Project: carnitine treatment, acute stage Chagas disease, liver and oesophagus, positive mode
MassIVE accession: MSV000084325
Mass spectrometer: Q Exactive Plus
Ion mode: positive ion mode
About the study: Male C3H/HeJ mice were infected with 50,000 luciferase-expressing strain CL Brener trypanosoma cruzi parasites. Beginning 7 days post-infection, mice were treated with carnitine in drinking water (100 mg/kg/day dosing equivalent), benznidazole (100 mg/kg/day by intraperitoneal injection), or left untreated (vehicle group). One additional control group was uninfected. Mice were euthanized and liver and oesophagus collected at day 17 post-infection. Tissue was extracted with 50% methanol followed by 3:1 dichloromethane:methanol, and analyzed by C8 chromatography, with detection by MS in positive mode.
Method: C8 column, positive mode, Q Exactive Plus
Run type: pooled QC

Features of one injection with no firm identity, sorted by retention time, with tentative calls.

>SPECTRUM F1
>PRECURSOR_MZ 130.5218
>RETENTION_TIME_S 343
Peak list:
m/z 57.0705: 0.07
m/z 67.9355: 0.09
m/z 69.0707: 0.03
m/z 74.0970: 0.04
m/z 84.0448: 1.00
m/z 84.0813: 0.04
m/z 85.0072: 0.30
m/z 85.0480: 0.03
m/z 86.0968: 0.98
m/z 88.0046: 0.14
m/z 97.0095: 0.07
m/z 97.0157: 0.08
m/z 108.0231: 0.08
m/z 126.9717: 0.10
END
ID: No confident formula. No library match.

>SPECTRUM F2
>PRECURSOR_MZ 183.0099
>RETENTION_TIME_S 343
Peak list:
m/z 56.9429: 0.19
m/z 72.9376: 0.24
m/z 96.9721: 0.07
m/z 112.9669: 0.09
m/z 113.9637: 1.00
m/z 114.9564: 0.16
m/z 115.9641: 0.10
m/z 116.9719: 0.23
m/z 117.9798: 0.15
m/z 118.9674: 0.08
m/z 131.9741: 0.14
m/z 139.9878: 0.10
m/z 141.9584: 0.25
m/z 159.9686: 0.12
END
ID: Reads as inorganic or metal-containing ion. Estimated probability 0.80.

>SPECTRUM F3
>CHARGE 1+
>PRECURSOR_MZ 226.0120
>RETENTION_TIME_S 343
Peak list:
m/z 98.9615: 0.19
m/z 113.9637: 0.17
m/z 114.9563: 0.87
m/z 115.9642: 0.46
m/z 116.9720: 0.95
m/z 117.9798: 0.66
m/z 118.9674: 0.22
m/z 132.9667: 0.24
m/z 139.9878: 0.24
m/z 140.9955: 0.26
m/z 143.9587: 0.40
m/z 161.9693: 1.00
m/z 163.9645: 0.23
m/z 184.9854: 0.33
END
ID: Reads as inorganic or metal-containing ion. Estimated probability 0.80.

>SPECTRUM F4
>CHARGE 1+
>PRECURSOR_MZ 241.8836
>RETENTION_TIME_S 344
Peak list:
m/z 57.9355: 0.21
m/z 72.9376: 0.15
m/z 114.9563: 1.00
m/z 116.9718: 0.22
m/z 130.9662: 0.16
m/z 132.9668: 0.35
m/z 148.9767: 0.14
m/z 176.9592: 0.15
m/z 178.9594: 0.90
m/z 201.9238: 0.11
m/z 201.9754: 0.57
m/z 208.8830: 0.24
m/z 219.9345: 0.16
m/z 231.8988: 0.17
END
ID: Reads as inorganic or metal-containing ion. Estimated probability 0.80.

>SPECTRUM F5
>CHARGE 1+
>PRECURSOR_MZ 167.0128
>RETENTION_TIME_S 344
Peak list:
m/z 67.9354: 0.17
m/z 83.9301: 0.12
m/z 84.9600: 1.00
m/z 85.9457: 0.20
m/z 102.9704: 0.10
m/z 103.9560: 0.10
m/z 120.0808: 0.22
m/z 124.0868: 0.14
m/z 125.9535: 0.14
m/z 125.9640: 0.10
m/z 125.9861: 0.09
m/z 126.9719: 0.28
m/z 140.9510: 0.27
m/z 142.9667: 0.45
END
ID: Reads as inorganic or metal-containing ion. Estimated probability 0.80.

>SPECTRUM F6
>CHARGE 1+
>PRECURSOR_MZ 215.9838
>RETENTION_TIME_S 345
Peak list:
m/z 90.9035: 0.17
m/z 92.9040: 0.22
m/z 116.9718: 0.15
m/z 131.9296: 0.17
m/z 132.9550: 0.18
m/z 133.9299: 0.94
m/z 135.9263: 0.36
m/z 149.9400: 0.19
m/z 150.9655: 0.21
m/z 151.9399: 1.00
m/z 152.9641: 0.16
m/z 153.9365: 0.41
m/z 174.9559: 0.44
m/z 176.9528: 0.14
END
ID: Reads as inorganic or metal-containing ion. Estimated probability 0.80.

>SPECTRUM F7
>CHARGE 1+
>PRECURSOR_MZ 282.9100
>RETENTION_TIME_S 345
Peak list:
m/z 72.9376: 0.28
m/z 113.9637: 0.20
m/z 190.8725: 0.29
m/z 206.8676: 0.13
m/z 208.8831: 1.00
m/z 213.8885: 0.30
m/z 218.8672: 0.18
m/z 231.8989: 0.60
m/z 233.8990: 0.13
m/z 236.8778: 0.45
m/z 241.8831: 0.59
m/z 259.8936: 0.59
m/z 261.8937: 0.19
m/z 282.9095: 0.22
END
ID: Reads as inorganic or metal-containing ion. Estimated probability 0.80.

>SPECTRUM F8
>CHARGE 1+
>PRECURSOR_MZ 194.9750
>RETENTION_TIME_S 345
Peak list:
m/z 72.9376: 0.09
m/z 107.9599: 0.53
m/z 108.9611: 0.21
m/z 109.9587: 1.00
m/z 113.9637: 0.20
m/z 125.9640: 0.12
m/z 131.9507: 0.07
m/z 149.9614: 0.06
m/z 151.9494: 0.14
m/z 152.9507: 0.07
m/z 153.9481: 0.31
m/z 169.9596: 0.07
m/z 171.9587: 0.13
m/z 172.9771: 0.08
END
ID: Reads as inorganic or metal-containing ion. Estimated probability 0.80.

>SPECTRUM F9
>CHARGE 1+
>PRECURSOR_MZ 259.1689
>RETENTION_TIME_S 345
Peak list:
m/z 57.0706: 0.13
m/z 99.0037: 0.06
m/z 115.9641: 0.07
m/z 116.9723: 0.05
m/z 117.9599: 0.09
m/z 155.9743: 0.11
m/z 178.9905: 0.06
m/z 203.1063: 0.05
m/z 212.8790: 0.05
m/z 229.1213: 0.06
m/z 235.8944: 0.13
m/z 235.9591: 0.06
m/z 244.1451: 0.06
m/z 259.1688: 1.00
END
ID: Ion formula probably C17H23O2+.

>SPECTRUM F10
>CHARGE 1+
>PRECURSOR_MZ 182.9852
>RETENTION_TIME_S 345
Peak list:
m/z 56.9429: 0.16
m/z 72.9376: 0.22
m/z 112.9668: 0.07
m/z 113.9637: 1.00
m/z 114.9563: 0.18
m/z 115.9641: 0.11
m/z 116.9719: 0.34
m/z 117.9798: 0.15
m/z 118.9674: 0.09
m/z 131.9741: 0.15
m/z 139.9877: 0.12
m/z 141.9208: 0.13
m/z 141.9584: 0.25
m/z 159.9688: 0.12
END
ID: Reads as inorganic or metal-containing ion. Estimated probability 0.65.

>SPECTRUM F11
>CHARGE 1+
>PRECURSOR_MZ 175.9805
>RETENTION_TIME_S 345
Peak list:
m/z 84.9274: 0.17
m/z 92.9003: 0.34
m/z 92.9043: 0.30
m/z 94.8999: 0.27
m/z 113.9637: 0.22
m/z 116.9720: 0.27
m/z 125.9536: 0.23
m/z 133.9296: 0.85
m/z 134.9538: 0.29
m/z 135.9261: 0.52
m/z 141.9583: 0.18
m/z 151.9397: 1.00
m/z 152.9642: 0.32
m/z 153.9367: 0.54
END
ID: Reads as inorganic or metal-containing ion. Estimated probability 0.80.

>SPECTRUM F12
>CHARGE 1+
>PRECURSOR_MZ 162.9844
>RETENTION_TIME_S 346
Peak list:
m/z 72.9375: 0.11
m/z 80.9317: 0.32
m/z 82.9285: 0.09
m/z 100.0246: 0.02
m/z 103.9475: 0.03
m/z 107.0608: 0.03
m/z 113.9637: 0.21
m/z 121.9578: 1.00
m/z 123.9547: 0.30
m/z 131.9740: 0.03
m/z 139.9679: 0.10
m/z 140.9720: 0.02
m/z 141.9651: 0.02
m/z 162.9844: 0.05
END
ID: Reads as inorganic or metal-containing ion. Estimated probability 0.80.

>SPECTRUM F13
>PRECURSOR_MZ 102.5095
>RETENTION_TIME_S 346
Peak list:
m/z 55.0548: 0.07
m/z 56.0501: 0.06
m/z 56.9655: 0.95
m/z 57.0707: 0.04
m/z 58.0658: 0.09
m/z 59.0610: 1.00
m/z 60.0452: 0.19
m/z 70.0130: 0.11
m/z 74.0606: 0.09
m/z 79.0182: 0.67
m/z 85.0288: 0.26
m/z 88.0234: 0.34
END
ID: No confident formula. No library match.

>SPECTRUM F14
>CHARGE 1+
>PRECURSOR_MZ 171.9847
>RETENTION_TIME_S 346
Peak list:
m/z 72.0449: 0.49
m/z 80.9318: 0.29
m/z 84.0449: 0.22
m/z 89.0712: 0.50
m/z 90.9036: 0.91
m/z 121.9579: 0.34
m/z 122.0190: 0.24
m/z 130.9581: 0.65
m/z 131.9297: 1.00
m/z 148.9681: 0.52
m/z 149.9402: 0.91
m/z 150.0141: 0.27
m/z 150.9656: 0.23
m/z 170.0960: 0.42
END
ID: Reads as inorganic or metal-containing ion. Estimated probability 0.80.

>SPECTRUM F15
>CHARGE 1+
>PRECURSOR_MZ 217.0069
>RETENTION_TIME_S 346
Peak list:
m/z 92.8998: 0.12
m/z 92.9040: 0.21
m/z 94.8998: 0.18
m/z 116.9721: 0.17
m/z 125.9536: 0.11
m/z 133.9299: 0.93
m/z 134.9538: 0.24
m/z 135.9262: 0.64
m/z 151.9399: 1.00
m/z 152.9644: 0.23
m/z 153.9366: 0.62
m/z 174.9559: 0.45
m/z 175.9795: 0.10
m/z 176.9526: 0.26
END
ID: Reads as inorganic or metal-containing ion. Estimated probability 0.80.

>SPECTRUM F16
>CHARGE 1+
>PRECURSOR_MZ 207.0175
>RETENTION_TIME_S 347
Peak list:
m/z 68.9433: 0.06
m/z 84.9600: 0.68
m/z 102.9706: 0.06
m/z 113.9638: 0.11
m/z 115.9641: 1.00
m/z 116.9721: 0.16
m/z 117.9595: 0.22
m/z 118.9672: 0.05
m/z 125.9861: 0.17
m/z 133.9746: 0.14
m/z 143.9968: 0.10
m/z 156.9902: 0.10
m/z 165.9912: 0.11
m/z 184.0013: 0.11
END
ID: Reads as inorganic or metal-containing ion. Estimated probability 0.80.

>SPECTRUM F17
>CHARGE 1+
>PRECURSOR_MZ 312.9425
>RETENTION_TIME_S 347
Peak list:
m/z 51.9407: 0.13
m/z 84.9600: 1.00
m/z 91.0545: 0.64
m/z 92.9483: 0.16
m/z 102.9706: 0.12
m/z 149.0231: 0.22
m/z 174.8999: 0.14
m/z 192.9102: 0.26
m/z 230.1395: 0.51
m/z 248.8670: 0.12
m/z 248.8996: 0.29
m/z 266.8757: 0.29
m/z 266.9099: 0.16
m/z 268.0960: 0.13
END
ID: Reads as inorganic or metal-containing ion. This scan alone may not settle the call. Estimated probability 0.78.

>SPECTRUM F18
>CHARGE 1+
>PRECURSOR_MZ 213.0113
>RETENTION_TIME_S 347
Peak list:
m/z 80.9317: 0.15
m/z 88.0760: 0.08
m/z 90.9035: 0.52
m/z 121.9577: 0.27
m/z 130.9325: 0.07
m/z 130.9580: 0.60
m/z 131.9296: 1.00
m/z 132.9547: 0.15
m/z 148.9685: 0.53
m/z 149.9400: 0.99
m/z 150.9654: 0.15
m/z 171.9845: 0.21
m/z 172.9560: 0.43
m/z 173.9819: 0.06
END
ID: Reads as inorganic or metal-containing ion. Estimated probability 0.80.

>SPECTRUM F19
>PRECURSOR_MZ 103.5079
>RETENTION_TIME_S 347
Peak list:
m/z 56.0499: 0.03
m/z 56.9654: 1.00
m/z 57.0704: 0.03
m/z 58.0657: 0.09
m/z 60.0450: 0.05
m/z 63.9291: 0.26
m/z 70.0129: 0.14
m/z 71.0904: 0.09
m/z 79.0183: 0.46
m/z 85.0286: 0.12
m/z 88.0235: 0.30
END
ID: No confident formula. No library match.

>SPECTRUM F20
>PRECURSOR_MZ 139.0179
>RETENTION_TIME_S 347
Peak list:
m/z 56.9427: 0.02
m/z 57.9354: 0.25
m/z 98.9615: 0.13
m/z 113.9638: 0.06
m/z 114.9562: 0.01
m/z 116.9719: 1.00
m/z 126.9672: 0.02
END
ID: Reads as inorganic or metal-containing ion. Estimated probability 0.80.

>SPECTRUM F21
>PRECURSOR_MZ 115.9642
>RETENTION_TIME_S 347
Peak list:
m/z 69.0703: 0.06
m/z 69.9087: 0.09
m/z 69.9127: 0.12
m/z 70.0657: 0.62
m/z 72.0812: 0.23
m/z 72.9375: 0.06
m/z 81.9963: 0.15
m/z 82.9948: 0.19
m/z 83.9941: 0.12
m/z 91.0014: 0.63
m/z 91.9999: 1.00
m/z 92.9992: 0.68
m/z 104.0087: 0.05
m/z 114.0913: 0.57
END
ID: No confident formula. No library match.

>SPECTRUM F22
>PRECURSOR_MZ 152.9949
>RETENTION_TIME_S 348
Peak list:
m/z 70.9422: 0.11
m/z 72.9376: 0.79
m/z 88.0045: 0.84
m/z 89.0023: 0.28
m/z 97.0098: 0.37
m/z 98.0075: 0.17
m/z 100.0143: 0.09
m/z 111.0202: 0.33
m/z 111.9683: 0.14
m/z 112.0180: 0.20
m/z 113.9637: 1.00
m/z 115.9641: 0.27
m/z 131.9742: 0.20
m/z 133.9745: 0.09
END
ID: Reads as inorganic or metal-containing ion. This scan alone may not settle the call. Estimated probability 0.78.

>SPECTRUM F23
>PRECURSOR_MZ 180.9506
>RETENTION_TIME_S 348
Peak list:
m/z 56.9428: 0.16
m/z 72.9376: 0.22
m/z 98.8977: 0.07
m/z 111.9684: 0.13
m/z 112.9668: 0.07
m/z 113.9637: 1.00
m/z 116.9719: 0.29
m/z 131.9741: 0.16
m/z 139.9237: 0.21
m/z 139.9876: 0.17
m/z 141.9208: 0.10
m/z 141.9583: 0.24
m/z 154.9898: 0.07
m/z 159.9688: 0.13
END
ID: Reads as inorganic or metal-containing ion. Estimated probability 0.80.

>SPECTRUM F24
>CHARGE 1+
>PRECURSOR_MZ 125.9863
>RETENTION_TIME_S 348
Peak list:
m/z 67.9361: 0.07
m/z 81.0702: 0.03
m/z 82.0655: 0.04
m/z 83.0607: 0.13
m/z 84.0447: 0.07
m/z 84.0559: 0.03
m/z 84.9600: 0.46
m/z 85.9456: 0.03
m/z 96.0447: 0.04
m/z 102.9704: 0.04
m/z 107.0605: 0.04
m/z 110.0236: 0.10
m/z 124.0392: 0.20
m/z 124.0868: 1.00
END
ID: No confident formula. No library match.

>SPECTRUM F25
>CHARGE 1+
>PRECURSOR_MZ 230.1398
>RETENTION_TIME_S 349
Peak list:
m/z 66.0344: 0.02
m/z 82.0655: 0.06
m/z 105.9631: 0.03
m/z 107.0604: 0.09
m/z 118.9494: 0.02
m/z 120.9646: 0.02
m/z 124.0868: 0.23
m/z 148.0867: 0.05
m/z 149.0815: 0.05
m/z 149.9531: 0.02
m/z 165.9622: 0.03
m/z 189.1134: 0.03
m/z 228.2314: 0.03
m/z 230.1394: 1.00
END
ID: Ion formula probably C12H16N5+. Estimated probability 0.76.
Peaks: 66.0344 C4H4N+; 82.0655 C5H8N+; 107.0604 C6H7N2+; 124.0868 C6H10N3+; 148.0867 C8H10N3+ loss of C4H6N2; 149.0815 C7H9N4+ loss of C5H7N; 189.1134 C10H13N4+ loss of C2H3N; 230.1394 C12H16N5+ precursor

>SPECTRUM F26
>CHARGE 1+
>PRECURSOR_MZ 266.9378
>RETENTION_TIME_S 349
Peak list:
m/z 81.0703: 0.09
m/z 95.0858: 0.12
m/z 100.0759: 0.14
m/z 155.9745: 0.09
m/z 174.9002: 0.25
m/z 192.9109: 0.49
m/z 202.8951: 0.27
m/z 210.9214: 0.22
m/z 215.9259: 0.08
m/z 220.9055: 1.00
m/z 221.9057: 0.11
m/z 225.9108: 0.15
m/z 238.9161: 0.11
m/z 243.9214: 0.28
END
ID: Reads as inorganic or metal-containing ion. Estimated probability 0.80.

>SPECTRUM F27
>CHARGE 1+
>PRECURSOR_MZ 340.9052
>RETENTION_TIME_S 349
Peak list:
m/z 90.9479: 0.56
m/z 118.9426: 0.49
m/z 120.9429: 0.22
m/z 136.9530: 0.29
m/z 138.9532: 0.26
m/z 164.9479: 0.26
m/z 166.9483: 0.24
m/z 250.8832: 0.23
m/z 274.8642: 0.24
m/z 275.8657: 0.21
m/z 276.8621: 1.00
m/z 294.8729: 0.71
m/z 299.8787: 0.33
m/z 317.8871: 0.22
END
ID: Reads as inorganic or metal-containing ion. Estimated probability 0.80.

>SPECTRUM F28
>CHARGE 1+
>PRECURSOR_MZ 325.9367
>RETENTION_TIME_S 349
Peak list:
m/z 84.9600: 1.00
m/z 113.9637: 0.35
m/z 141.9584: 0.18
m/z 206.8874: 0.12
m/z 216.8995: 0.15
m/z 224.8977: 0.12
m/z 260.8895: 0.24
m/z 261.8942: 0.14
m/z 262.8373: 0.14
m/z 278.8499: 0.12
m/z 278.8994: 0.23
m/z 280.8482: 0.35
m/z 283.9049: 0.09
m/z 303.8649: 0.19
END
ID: Reads as inorganic or metal-containing ion. Estimated probability 0.80.

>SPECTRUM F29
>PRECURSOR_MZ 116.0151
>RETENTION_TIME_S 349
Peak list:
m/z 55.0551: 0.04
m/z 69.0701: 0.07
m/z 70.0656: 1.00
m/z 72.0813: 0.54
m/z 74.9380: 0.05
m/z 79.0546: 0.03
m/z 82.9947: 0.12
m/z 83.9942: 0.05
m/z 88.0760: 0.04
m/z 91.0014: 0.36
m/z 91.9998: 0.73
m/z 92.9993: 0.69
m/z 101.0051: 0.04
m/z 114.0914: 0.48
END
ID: No confident formula. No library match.
